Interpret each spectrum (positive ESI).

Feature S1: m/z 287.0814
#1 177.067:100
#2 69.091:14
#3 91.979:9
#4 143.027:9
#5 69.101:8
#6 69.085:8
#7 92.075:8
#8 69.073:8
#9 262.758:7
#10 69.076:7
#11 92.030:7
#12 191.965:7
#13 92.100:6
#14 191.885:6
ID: Best ion formula, uncertain: C9H21O6P2+. This scan alone may not settle the call. Retention time: 74 s.
Ranked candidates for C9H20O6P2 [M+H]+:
- CCC1(COP(C)(=O)OC)COP(C)(=O)OC1: 29%
- none of these: 71%
Assigned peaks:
- m/z 177.067 C7H14O3P+

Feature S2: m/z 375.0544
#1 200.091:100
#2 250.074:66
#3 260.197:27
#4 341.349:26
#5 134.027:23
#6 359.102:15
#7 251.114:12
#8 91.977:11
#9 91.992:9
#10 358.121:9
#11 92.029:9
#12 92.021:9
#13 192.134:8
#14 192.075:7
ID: Best ion formula, uncertain: C12H16NaO12+. This scan alone may not settle the call. Much of the strong signal is not assigned to this ion. Retention time: 77 s.

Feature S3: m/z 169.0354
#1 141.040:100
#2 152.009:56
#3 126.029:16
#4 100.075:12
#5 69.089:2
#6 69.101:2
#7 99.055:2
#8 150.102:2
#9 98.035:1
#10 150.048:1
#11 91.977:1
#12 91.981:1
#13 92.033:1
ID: Likely Uric acid, O=c1[nH]c(=O)c2[nH]c(O)nc2[nH]1 (C5H4N4O3, [M+H]+). Class: Imidazopyrimidines. Retention time: 79 s.
Ranked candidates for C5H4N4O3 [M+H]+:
- Uric acid, O=c1[nH]c(=O)c2[nH]c(O)nc2[nH]1: 86%
- 2,4-dihydro-1H-pyrazolo[4,3-d]pyrimidine-3,5,7-trione, O=c1[nH]c(=O)c2[nH][nH]c(=O)c2[nH]1: 4%
- none of these: 10%
Assigned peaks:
- m/z 141.040 C4H5N4O2+ (CO lost)
- m/z 126.029 C4H4N3O2+ (HNCO lost)

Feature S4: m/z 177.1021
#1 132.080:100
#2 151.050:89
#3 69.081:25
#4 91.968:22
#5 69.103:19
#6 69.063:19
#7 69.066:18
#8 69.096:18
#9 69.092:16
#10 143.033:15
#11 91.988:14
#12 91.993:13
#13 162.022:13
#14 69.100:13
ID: Likely formula C10H12N2O ([M+H]+, ion C10H13N2O+). Much of the strong signal is not assigned to this ion. Retention time: 79 s.

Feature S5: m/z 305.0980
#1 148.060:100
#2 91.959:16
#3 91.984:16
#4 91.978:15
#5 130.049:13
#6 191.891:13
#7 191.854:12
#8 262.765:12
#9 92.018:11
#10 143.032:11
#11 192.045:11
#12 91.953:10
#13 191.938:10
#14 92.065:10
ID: Best ion formula, uncertain: C11H17N2O8+. Much of the strong signal is not assigned to this ion. Retention time: 81 s.

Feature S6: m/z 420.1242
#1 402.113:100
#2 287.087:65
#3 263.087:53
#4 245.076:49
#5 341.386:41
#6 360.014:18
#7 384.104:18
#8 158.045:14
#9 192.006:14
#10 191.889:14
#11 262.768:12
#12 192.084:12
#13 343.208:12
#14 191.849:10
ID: Losses from the precursor: H2O to 402.113. Retention time: 81 s.

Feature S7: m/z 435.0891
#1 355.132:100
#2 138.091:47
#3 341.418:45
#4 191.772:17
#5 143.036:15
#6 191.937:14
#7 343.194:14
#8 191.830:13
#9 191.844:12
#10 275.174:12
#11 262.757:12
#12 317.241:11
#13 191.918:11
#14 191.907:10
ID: Losses from the precursor: SO3 to 355.132. Retention time: 85 s.

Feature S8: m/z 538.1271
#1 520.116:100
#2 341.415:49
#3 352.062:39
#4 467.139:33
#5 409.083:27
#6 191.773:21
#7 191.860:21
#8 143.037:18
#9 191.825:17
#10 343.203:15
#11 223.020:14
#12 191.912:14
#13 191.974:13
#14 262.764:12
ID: Losses from the precursor: H2O to 520.116, C5H7NO3 to 409.083. Retention time: 85 s.

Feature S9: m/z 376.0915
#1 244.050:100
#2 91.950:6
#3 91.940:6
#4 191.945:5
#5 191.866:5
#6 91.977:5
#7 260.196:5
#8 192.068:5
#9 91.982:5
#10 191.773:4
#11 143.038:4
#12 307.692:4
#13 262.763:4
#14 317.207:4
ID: Best ion formula, uncertain: C12H18N5O7S+. Retention time: 87 s.
Ranked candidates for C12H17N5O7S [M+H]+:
- O=S(=O)(O)CCNc1ncnc2c1ncn2C1OC(CO)C(O)C1O: 20%
- none of these: 80%
Assigned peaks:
- m/z 244.050 C7H10N5O3S+
- m/z 192.068 C7H14NO3S+

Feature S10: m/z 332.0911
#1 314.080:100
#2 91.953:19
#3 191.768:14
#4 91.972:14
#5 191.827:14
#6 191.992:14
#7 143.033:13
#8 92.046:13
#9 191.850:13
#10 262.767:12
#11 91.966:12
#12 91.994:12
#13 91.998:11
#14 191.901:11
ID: Best ion formula, uncertain: C20H14NO4+. Much of the strong signal is not assigned to this ion. Retention time: 91 s.

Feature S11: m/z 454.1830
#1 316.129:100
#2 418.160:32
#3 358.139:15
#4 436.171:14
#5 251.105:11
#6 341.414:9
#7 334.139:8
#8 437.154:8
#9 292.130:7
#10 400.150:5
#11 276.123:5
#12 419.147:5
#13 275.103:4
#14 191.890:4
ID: Likely formula C20H27N3O9 ([M+H]+, ion C20H28N3O9+). Retention time: 95 s.
Assigned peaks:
- m/z 437.154 C20H25N2O9+ (NH3 lost)
- m/z 436.171 C20H26N3O8+ (H2O lost)
- m/z 418.160 C20H24N3O7+ (2 H2O lost)
- m/z 400.150 C20H22N3O6+ (3 H2O lost)
- m/z 358.139 C18H20N3O5+ (C2H8O4 lost)
- m/z 334.139 C16H20N3O5+
- m/z 316.129 C16H18N3O4+
- m/z 276.123 C15H18NO4+
- m/z 251.105 C17H15O2+

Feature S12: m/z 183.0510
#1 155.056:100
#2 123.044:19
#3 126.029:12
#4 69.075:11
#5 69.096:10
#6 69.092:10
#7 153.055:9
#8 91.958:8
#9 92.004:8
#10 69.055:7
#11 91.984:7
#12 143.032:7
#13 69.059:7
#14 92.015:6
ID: Tentatively 1-methyluric acid, Cn1c(=O)[nH]c2[nH]c(=O)[nH]c2c1=O (C6H6N4O3, [M+H]+). Retention time: 105 s.
Ranked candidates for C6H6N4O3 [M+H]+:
- 1-methyluric acid, Cn1c(=O)[nH]c2[nH]c(=O)[nH]c2c1=O: 57%
- 9-Methyluric acid, Cn1c(=O)[nH]c2c(=O)[nH]c(=O)[nH]c21: 10%
- 3-methyluric acid, Cn1c(=O)[nH]c(=O)c2[nH]c(=O)[nH]c21: 6%
- none of these: 27%
Assigned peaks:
- m/z 155.056 C5H7N4O2+ (CO lost)
- m/z 126.029 C4H4N3O2+ (C2H3NO lost)

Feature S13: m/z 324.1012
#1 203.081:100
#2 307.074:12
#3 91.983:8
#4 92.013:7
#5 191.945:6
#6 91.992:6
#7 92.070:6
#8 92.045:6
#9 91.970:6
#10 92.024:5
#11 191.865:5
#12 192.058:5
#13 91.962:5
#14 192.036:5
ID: Likely formula C14H17N3O4S ([M+H]+, ion C14H18N3O4S+). Retention time: 114 s.
Assigned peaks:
- m/z 307.074 C14H15N2O4S+ (NH3 lost)
- m/z 203.081 C11H11N2O2+
- m/z 192.058 C9H10N3S+
- m/z 92.070 C3H10NO2+
- m/z 92.024 C4H2N3+

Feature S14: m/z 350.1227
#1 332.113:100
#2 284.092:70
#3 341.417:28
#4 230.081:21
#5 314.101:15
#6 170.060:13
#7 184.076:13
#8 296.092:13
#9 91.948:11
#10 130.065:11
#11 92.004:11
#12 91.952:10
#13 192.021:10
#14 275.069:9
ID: Best ion formula, uncertain: C17H20NO7+. This scan alone may not settle the call. Retention time: 116 s.
Assigned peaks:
- m/z 332.113 C17H18NO6+ (H2O lost)
- m/z 314.101 C17H16NO5+ (2 H2O lost)
- m/z 296.092 C17H14NO4+ (3 H2O lost)
- m/z 284.092 C16H14NO4+ (CH6O3 lost)
- m/z 230.081 C13H12NO3+
- m/z 170.060 C11H8NO+
- m/z 130.065 C9H8N+

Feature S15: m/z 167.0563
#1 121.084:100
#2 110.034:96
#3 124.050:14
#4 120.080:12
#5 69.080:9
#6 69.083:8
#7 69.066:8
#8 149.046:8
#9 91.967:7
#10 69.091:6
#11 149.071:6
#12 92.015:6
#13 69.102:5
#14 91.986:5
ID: Likely formula C6H6N4O2 ([M+H]+, ion C6H7N4O2+). Much of the strong signal is not assigned to this ion. Retention time: 124 s.

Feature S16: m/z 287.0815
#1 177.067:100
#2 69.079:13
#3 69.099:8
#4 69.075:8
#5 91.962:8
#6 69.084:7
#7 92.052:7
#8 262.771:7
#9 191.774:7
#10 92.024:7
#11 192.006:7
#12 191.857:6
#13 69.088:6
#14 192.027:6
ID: Tentatively CCC1(COP(C)(=O)OC)COP(C)(=O)OC1 (C9H20O6P2, [M+H]+). This scan alone may not settle the call. Retention time: 125 s.
Ranked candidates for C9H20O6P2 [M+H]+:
- CCC1(COP(C)(=O)OC)COP(C)(=O)OC1: 61%
- none of these: 39%
Assigned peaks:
- m/z 177.067 C7H14O3P+

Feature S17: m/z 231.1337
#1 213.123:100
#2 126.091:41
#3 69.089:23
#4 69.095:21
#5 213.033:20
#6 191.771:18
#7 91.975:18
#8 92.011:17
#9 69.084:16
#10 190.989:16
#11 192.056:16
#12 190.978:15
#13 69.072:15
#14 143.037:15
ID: Best ion formula, uncertain: C10H19N2O4+. Much of the strong signal is not assigned to this ion. Retention time: 136 s.

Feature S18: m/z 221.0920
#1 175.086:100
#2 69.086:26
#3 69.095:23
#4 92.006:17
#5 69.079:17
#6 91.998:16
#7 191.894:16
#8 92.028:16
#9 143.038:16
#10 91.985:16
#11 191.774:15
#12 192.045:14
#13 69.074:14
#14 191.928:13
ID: Likely formula C11H12N2O3 ([M+H]+, ion C11H13N2O3+). Much of the strong signal is not assigned to this ion. Retention time: 137 s.

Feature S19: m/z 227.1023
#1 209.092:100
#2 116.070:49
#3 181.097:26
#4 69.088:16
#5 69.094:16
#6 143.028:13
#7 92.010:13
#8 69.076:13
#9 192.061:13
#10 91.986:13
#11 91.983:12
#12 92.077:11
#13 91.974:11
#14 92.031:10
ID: Likely formula C10H14N2O4 ([M+H]+, ion C10H15N2O4+). Retention time: 138 s.
Assigned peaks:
- m/z 209.092 C10H13N2O3+ (H2O lost)
- m/z 181.097 C9H13N2O2+ (CH2O2 lost)
- m/z 116.070 C5H10NO2+

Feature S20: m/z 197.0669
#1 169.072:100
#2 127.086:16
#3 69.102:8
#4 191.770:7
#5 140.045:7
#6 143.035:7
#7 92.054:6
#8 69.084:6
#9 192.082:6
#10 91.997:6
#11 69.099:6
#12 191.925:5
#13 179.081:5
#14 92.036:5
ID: Tentatively 1,3-dimethyluric acid, Cn1c(=O)c2[nH]c(=O)[nH]c2n(C)c1=O (C7H8N4O3, [M+H]+). Retention time: 153 s.
Ranked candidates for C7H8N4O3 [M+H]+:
- 1,3-dimethyluric acid, Cn1c(=O)c2[nH]c(=O)[nH]c2n(C)c1=O: 57%
- 6,8-dihydroxy-3,7-dimethylpurin-2-one, Cn1c(=O)[nH]c(=O)c2c1[nH]c(=O)n2C: 4%
- 1,7-dimethyluric acid, Cn1c(=O)[nH]c2[nH]c(=O)n(C)c2c1=O: 4%
- none of these: 35%
Assigned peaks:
- m/z 169.072 C6H9N4O2+ (CO lost)
- m/z 140.045 C5H6N3O2+ (C2H3NO lost)

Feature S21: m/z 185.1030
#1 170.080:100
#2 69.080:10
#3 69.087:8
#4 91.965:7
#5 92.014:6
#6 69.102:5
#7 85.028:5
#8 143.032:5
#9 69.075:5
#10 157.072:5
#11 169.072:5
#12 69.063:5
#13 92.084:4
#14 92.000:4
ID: Likely formula C7H12N4O2 ([M+H]+, ion C7H13N4O2+). Retention time: 154 s.
Assigned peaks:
- m/z 170.080 C6H10N4O2+•
- m/z 169.072 C6H9N4O2+ (CH4 lost)
- m/z 157.072 C5H9N4O2+ (C2H4 lost)
- m/z 85.028 C4H5O2+

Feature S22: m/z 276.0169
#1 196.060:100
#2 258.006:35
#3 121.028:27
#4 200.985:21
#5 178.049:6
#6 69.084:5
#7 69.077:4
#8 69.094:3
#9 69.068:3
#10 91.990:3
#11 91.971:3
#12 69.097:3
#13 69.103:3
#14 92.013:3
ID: [M+H]+ of C9H9NO7S; probably 4-Hydroxyhippuric acid sulfate, O=C(O)CNC(=O)c1cccc(OS(=O)(=O)O)c1 or a near isomer. Retention time: 158 s.
Ranked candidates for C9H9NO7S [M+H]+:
- 4-Hydroxyhippuric acid sulfate, O=C(O)CNC(=O)c1cccc(OS(=O)(=O)O)c1: 46%
- O=C(O)CNC(=O)c1ccccc1OS(=O)(=O)O (in silico): 5%
- none of these: 49%
Assigned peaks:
- m/z 258.006 C9H8NO6S+ (H2O lost)
- m/z 200.985 C7H5O5S+ (C2H5NO2 lost)
- m/z 196.060 C9H10NO4+ (SO3 lost)
- m/z 178.049 C9H8NO3+ (H2O4S lost)
- m/z 121.028 C7H5O2+

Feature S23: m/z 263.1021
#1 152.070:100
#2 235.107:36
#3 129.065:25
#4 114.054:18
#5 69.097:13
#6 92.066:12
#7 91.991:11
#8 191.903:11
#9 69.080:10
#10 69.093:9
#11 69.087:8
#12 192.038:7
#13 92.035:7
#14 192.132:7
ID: Likely formula C13H14N2O4 ([M+H]+, ion C13H15N2O4+). Retention time: 159 s.
Ranked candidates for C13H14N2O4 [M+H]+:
- pidolacetamol, CC(=O)Nc1ccc(OC(=O)C2CCC(=O)N2)cc1: 14%
- none of these: 86%
Assigned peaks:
- m/z 235.107 C12H15N2O3+ (CO lost)
- m/z 152.070 C8H10NO2+
- m/z 129.065 C5H9N2O2+
- m/z 114.054 C5H8NO2+
- m/z 92.035 C2H6NO3+

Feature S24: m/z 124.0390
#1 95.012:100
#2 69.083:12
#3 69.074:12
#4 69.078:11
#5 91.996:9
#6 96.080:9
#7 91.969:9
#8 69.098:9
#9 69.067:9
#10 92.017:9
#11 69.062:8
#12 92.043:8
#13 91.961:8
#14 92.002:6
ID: Best ion formula, uncertain: C6H6NO2+. Retention time: 160 s.
Assigned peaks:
- m/z 95.012 C5H3O2+ (CH3N lost)

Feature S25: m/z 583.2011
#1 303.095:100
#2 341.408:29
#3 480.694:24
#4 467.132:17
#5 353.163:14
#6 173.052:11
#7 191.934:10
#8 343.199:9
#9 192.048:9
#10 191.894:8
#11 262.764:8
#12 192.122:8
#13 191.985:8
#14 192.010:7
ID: Best ion formula, uncertain: C26H32N4NaO10+. Another ion of the same compound would help confirm this. Retention time: 163 s.
Assigned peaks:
- m/z 343.199 C18H28N2NaO3+
- m/z 303.095 C13H16N2NaO5+
- m/z 192.122 C8H18NO4+
- m/z 192.048 C4H11NNaO6+

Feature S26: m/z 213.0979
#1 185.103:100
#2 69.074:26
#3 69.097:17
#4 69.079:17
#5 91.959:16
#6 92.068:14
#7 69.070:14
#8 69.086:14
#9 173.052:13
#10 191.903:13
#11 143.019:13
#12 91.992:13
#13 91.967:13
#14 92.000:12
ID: Losses from the precursor: CO to 185.103. Retention time: 164 s.

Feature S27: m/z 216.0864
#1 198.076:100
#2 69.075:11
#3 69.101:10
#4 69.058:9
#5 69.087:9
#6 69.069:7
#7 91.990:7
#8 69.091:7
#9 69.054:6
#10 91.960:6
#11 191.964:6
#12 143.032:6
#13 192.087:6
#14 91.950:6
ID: Likely formula C9H13NO5 ([M+H]+, ion C9H14NO5+). Retention time: 165 s.
Assigned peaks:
- m/z 198.076 C9H12NO4+ (H2O lost)
- m/z 69.069 C5H9+

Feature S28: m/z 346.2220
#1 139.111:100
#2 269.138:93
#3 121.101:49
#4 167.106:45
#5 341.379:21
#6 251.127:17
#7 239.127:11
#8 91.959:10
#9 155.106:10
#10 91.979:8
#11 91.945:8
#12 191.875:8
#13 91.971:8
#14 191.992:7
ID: Best ion formula, uncertain: C17H32NO6+. This scan alone may not settle the call. Retention time: 170 s.
Assigned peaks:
- m/z 269.138 C14H21O5+ (C3H11NO lost)
- m/z 251.127 C14H19O4+ (C3H13NO2 lost)
- m/z 167.106 C10H15O2+
- m/z 155.106 C9H15O2+
- m/z 139.111 C9H15O+
- m/z 121.101 C9H13+

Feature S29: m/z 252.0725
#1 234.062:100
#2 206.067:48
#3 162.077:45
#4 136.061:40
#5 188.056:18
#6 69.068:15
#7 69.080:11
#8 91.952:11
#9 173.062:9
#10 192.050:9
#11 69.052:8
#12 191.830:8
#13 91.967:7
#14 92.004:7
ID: Likely formula C9H9N5O4 ([M+H]+, ion C9H10N5O4+). Retention time: 175 s.
Ranked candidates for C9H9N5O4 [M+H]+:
- 2-(9H-purin-6-ylamino)butanedioic acid, O=C(O)CC(Nc1ncnc2[nH]cnc12)C(=O)O: 29%
- none of these: 71%
Assigned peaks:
- m/z 234.062 C9H8N5O3+ (H2O lost)
- m/z 206.067 C8H8N5O2+ (CH2O2 lost)
- m/z 192.050 C7H6N5O2+ (C2H4O2 lost)
- m/z 188.056 C8H6N5O+ (CH2O2 + H2O lost)
- m/z 162.077 C7H8N5+ (C2H2O4 lost)
- m/z 136.061 C5H6N5+

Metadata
Organism: Homo sapiens
Mass spectrometer: LTQ Orbitrap
Time: 0 min
Treatment: bilberry (Vaccinium myrtillus) supplement
Method: positive ionization, DDA, LTQ Orbitrap
Material: urine
Study: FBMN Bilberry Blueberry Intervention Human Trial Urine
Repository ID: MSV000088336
